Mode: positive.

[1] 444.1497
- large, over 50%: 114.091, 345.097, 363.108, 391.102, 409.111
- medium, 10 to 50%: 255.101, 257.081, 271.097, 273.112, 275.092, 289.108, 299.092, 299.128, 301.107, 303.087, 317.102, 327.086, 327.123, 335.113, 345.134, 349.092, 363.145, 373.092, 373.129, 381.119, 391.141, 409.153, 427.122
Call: Ion formula C19H26NO11+; adduct and structure open. Estimated probability 1.00. RT 155 s.
Peaks: m/z 255.101 C16H15O3+; m/z 271.097 C16H15O4+; m/z 273.112 C16H17O4+; m/z 275.092 C15H15O5+; m/z 289.108 C16H17O5+; m/z 299.092 C17H15O5+; m/z 299.128 C18H19O4+; m/z 301.107 C17H17O5+; m/z 303.087 C16H15O6+; m/z 317.102 C17H17O6+; m/z 327.086 C18H15O6+; m/z 335.113 C17H19O7+; m/z 345.097 C18H17O7+ (CH9NO4 lost); m/z 349.092 C17H17O8+ (C2H9NO3 lost); m/z 363.108 C18H19O8+ (CH7NO3 lost); m/z 373.092 C19H17O8+ (H9NO3 lost); m/z 381.119 C18H21O9+ (CH5NO2 lost); m/z 391.102 C19H19O9+ (2 H2O + NH3 lost)

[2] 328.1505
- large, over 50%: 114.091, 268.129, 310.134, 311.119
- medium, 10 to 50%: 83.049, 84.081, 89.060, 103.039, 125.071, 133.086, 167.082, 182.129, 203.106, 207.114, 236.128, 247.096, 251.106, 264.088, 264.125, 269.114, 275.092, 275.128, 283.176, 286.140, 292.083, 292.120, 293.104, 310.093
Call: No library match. No formula scored well. Neutral losses: C2H2O to 286.140, C2H4O2 to 268.129, C8H13NO5 to 125.071. Fragments with one fitting formula: 167.082 C8H11N2O2+, 133.086 C6H13O3+, 125.071 C6H9N2O+, 114.091 C6H12NO+, 103.039 C4H7O3+, 89.060 C4H9O2+, 84.081 C5H10N+, 83.049 C5H7O+. RT 160 s.

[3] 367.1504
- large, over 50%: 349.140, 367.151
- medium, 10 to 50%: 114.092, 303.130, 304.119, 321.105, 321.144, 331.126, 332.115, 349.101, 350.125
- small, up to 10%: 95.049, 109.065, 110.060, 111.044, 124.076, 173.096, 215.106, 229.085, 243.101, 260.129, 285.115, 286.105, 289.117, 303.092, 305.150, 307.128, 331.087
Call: Tentatively Tryptophan 2-C-mannoside, NC(Cc1c(C2OC(CO)C(O)C(O)C2O)[nH]c2ccccc12)C(=O)O (C17H22N2O7, [M+H]+). This scan alone may not settle the call. Estimated probability 0.55. RT 161 s.
Peaks: m/z 95.049 C6H7O+; m/z 109.065 C7H9O+; m/z 110.060 C6H8NO+; m/z 111.044 C6H7O2+; m/z 114.092 C6H12NO+; m/z 124.076 C7H10NO+; m/z 173.096 C12H13O+; m/z 215.106 C14H15O2+; m/z 229.085 C14H13O3+; m/z 243.101 C15H15O3+; m/z 260.129 C15H18NO3+; m/z 286.105 C13H18O7+•; m/z 289.117 C12H19NO7+•; m/z 304.119 C16H18NO5+ (CH5NO2 lost); m/z 305.150 C16H21N2O4+ (CH2O3 lost); m/z 321.144 C16H21N2O5+ (CH2O2 lost); m/z 349.140 C17H21N2O6+ (H2O lost); m/z 367.151 C17H23N2O7+ precursor
Candidates for C17H22N2O7 [M+H]+, with the chance of each: Tryptophan 2-C-mannoside, NC(Cc1c(C2OC(CO)C(O)C(O)C2O)[nH]c2ccccc12)C(=O)O 55%; O=C(O)C1Cc2c([nH]c3ccccc23)C(C(O)C(O)C(O)C(O)CO)N1 9%; 1-beta-D-Glucopyranosyl-L-tryptophan, NC(Cc1cn(C2OC(CO)C(O)C(O)C2O)c2ccccc12)C(=O)O 5%; none of these 31%

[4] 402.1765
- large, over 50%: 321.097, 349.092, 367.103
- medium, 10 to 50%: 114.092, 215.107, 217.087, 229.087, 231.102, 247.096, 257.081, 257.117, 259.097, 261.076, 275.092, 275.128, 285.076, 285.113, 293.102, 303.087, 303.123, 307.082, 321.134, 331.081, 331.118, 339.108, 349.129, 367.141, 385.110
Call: Ion formula C18H28NO9+; adduct and structure open. Estimated probability 0.99. RT 165 s.
Peaks: m/z 215.107 C14H15O2+; m/z 217.087 C13H13O3+; m/z 257.081 C15H13O4+; m/z 257.117 C16H17O3+; m/z 259.097 C15H15O4+; m/z 275.092 C15H15O5+; m/z 275.128 C16H19O4+; m/z 285.076 C16H13O5+; m/z 285.113 C17H17O4+; m/z 293.102 C15H17O6+; m/z 303.087 C16H15O6+ (C2H13NO3 lost); m/z 303.123 C17H19O5+ (CH9NO4 lost); m/z 307.082 C15H15O7+ (C3H13NO2 lost); m/z 321.097 C16H17O7+ (C2H11NO2 lost); m/z 321.134 C17H21O6+ (CH7NO3 lost); m/z 331.118 C18H19O6+ (H9NO3 lost); m/z 339.108 C16H19O8+ (C2H9NO lost); m/z 349.129 C18H21O7+ (2 H2O + NH3 lost)

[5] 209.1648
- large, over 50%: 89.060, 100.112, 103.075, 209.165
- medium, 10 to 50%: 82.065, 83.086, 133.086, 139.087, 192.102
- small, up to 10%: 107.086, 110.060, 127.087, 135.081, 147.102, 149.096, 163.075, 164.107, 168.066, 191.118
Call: Ion formula C12H21N2O+; adduct and structure open. This scan alone may not settle the call. RT 166 s.

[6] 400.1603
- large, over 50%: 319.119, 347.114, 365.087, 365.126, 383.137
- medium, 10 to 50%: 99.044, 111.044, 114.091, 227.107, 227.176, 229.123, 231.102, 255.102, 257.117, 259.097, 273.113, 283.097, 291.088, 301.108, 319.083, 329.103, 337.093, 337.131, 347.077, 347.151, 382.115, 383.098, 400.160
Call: Ion formula C18H26NO9+; adduct and structure open. RT 166 s.

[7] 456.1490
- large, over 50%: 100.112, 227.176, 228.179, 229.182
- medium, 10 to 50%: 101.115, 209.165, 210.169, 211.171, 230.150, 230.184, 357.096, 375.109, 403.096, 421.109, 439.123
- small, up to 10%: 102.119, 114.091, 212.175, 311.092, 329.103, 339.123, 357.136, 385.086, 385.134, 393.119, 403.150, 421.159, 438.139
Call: Tentative composition C20H26NO11+. Some main peaks are unassigned, so the spectrum may be mixed. RT 168 s.

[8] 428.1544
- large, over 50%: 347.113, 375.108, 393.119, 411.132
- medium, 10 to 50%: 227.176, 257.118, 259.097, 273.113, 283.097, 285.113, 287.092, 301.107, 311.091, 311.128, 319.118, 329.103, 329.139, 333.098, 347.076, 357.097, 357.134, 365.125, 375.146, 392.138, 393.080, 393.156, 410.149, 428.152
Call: Ion C19H26NO10+, likely [M+NH4]+ of C19H22O10; structure open. Estimated probability 0.88. RT 169 s.
Peaks: m/z 257.118 C16H17O3+; m/z 259.097 C15H15O4+; m/z 273.113 C16H17O4+; m/z 283.097 C17H15O4+; m/z 285.113 C17H17O4+; m/z 287.092 C16H15O5+; m/z 301.107 C17H17O5+; m/z 311.091 C18H15O5+; m/z 319.118 C17H19O6+; m/z 329.103 C18H17O6+ (CH9NO4 lost); m/z 333.098 C17H17O7+ (C2H9NO3 lost); m/z 347.076 C17H15O8+ (C2H11NO2 lost); m/z 347.113 C18H19O7+ (CH7NO3 lost); m/z 357.097 C19H17O7+ (H9NO3 lost); m/z 375.108 C19H19O8+ (2 H2O + NH3 lost); m/z 393.119 C19H21O9+ (H2O + NH3 lost); m/z 428.152 C19H26NO10+ precursor

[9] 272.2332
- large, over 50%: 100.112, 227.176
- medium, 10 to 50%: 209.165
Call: Tentative composition C14H30N3O2+. This scan alone may not settle the call. Estimated probability 0.73. RT 170 s.
Peaks: m/z 100.112 C6H14N+; m/z 209.165 C12H21N2O+ (C2H9NO lost); m/z 227.176 C12H23N2O2+ (C2H7N lost)

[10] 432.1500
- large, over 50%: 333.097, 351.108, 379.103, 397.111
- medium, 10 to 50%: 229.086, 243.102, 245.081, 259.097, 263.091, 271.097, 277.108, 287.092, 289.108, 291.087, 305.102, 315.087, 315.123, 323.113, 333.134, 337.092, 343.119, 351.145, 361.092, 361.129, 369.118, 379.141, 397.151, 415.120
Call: Ion C18H26NO11+, likely [M+NH4]+ of C18H22O11; structure open. Estimated probability 0.92. RT 170 s.
Peaks: m/z 229.086 C14H13O3+; m/z 243.102 C15H15O3+; m/z 259.097 C15H15O4+; m/z 263.091 C14H15O5+; m/z 271.097 C16H15O4+; m/z 277.108 C15H17O5+; m/z 287.092 C16H15O5+; m/z 289.108 C16H17O5+; m/z 291.087 C15H15O6+; m/z 305.102 C16H17O6+; m/z 315.087 C17H15O6+; m/z 323.113 C16H19O7+; m/z 333.097 C17H17O7+ (CH9NO4 lost); m/z 337.092 C16H17O8+ (C2H9NO3 lost); m/z 351.108 C17H19O8+ (CH7NO3 lost); m/z 361.092 C18H17O8+ (H9NO3 lost); m/z 369.118 C17H21O9+ (CH5NO2 lost); m/z 379.103 C18H19O9+ (2 H2O + NH3 lost)

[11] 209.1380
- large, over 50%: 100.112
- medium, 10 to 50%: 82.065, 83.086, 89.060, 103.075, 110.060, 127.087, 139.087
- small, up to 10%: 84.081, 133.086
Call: Ion formula C9H21O5+; adduct and structure open. This scan alone may not settle the call. RT 171 s.

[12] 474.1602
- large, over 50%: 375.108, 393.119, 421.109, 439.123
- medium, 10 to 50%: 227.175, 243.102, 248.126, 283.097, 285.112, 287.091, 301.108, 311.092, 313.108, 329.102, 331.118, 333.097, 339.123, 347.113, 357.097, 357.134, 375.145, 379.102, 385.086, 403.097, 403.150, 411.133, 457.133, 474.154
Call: Ion C20H28NO12+, likely [M+NH4]+ of C20H24O12; structure open. Estimated probability 0.90. RT 172 s.
Peaks: m/z 243.102 C15H15O3+; m/z 283.097 C17H15O4+; m/z 285.112 C17H17O4+; m/z 301.108 C17H17O5+; m/z 311.092 C18H15O5+; m/z 313.108 C18H17O5+; m/z 329.102 C18H17O6+; m/z 331.118 C18H19O6+; m/z 333.097 C17H17O7+; m/z 347.113 C18H19O7+; m/z 357.097 C19H17O7+; m/z 375.108 C19H19O8+ (CH9NO4 lost); m/z 379.102 C18H19O9+ (C2H9NO3 lost); m/z 393.119 C19H21O9+ (CH7NO3 lost); m/z 439.123 C20H23O11+ (H2O + NH3 lost); m/z 457.133 C20H25O12+ (NH3 lost)

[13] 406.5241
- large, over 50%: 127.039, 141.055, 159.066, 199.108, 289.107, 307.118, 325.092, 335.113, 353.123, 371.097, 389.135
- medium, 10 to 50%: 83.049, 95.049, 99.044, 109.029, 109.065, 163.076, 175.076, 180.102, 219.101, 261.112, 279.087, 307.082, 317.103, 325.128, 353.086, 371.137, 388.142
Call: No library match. No formula scored well. Fragments with one fitting formula: 159.066 C7H11O4+, 141.055 C7H9O3+, 127.039 C6H7O3+, 109.065 C7H9O+, 109.029 C6H5O2+, 99.044 C5H7O2+, 95.049 C6H7O+, 83.049 C5H7O+. RT 173 s.

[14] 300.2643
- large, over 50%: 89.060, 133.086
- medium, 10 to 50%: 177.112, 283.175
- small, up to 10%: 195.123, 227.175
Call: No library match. No formula scored well. Fragments with one fitting formula: 89.060 C4H9O2+. RT 178 s.

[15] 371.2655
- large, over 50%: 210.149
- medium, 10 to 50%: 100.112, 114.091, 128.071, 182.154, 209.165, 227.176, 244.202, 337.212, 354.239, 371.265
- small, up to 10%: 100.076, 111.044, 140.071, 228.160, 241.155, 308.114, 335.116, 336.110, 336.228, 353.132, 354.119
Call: Likely N'-[6-[(6-amino-6-oxohexanoyl)amino]hexyl]hexanediamide, NC(=O)CCCCC(=O)NCCCCCCNC(=O)CCCCC(N)=O (C18H34N4O4, [M+H]+). Estimated probability 0.75. RT 182 s.
Peaks: m/z 100.076 C5H10NO+ from *CCCCC(N)=O; m/z 100.112 C6H14N+; m/z 111.044 C6H7O2+; m/z 114.091 C6H12NO+; m/z 128.071 C6H10NO2+ from *C(=O)CCCCC(N)=O; m/z 140.071 C7H10NO2+; m/z 182.154 C11H20NO+; m/z 209.165 C12H21N2O+; m/z 210.149 C12H20NO2+; m/z 227.176 C12H23N2O2+ from *CCCCCCNC(=O)CCCCC(N)=O; m/z 228.160 C12H22NO3+; m/z 241.155 C12H21N2O3+; m/z 244.202 C12H26N3O2+ from *NCCCCCCNC(=O)CCCCC(N)=O; m/z 336.228 C18H30N3O3+ (H2O + NH3 lost); m/z 354.239 C18H32N3O4+ (NH3 lost); m/z 371.265 C18H35N4O4+ precursor
Candidates for C18H34N4O4 [M+H]+, with the chance of each: N'-[6-[(6-amino-6-oxohexanoyl)amino]hexyl]hexanediamide, NC(=O)CCCCC(=O)NCCCCCCNC(=O)CCCCC(N)=O 75%; none of these 25%

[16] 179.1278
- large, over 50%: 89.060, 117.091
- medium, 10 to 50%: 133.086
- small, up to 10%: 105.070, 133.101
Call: [M+H]+ of C8H18O4; a weak lead is 2-[2-(2-Ethoxyethoxy)ethoxy]ethanol, CCOCCOCCOCCO or something close to it. Class: Organooxygen compounds. Estimated probability 0.56. RT 185 s.
Peaks: m/z 89.060 C4H9O2+ (C4H10O2 lost); m/z 117.091 C6H13O2+ (C2H6O2 lost); m/z 133.086 C6H13O3+ (C2H6O lost)
Candidates for C8H18O4 [M+H]+, with the chance of each: 2-[2-(2-Ethoxyethoxy)ethoxy]ethanol, CCOCCOCCOCCO 28%; none of these 72%

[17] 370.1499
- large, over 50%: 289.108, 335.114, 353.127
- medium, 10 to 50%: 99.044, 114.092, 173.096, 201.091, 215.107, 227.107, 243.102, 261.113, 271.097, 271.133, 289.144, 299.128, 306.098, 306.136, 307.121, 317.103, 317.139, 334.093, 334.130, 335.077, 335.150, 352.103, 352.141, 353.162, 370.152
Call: Ion formula C17H24NO8+; adduct and structure open. RT 192 s.

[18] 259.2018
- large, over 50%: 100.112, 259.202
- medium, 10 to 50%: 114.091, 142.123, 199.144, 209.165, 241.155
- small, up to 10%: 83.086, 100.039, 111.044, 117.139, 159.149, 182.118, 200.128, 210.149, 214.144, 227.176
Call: [M+H]+ of C13H26N2O3; a weak lead is 7-(6-aminohexylamino)-7-oxoheptanoic acid, NCCCCCCNC(=O)CCCCCC(=O)O or something close to it. Estimated probability 0.52. RT 192 s.
Peaks: m/z 83.086 C6H11+; m/z 100.039 C4H6NO2+; m/z 100.112 C6H14N+; m/z 111.044 C6H7O2+; m/z 114.091 C6H12NO+; m/z 117.139 C6H17N2+; m/z 142.123 C8H16NO+; m/z 159.149 C8H19N2O+; m/z 182.118 C10H16NO2+ (C3H11NO lost); m/z 199.144 C10H19N2O2+ (C3H8O lost); m/z 200.128 C10H18NO3+ (C3H9N lost); m/z 209.165 C12H21N2O+ (CH6O2 lost); m/z 210.149 C12H20NO2+ (CH7NO lost); m/z 214.144 C11H20NO3+ (C2H7N lost); m/z 227.176 C12H23N2O2+ (CH4O lost); m/z 259.202 C13H27N2O3+ precursor
Candidates for C13H26N2O3 [M+H]+, with the chance of each: 7-(6-aminohexylamino)-7-oxoheptanoic acid, NCCCCCCNC(=O)CCCCCC(=O)O 35%; methyl 6-(6-aminohexylamino)-6-oxohexanoate, COC(=O)CCCCC(=O)NCCCCCCN 4%; none of these 61%

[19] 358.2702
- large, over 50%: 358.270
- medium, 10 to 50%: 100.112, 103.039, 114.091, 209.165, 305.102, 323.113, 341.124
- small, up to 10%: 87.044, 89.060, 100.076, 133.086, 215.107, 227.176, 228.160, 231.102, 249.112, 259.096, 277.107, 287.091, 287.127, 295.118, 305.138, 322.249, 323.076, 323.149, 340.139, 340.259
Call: [M+H]+ of C18H35N3O4; a weak lead is 6-[6-(6-aminohexanoylamino)hexanoylamino]hexanoic acid, NCCCCCC(=O)NCCCCCC(=O)NCCCCCC(=O)O or something close to it. Class: Fatty Acyls. Estimated probability 0.51. RT 193 s.
Peaks: m/z 87.044 C4H7O2+; m/z 100.076 C5H10NO+; m/z 100.112 C6H14N+; m/z 103.039 C4H7O3+; m/z 114.091 C6H12NO+; m/z 209.165 C12H21N2O+; m/z 227.176 C12H23N2O2+; m/z 228.160 C12H22NO3+; m/z 322.249 C18H32N3O2+ (2 H2O lost); m/z 340.259 C18H34N3O3+ (H2O lost); m/z 358.270 C18H36N3O4+ precursor
Candidates for C18H35N3O4 [M+H]+, with the chance of each: 6-[6-(6-aminohexanoylamino)hexanoylamino]hexanoic acid, NCCCCCC(=O)NCCCCCC(=O)NCCCCCC(=O)O 10%; none of these 90%

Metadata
Source given for the study: environmental samples
Mass spectrometer: Q Exactive
Study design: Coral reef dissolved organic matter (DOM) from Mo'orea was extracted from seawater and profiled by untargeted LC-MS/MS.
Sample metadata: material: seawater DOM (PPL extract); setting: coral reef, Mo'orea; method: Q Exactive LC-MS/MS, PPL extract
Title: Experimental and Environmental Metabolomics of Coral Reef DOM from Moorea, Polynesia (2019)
